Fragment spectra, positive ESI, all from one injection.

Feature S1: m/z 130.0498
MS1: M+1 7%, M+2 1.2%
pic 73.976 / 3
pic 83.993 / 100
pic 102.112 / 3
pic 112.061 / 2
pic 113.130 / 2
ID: Ion formula probably C5H8NO3+. A better scan would help confirm this. Some main peaks are unassigned, so the spectrum may be mixed. RT = 32.3 min CE 35.

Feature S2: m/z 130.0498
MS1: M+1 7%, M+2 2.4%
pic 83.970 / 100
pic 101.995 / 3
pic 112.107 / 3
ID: Ion formula probably C5H8NO3+. A better scan would help confirm this. Some main peaks are unassigned, so the spectrum may be mixed. RT = 32.2 min CE 35.

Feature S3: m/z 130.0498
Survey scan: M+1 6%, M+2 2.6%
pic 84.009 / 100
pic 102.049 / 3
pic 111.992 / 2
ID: Ion formula probably C5H8NO3+. A better scan would help confirm this. (p = 0.78). RT = 32.2 min CE 35.
Annotated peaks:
- 84.009: C3H2NO2+ (loss of C2H6O)

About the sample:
Listed for the study as a whole: Physcomitrium patens, blank sample
Acquired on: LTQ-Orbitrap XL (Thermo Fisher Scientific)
Run details: treatment: 18O treatment; tissue: gametophore; strain: Gransden; organism: Physcomitrium patens
Data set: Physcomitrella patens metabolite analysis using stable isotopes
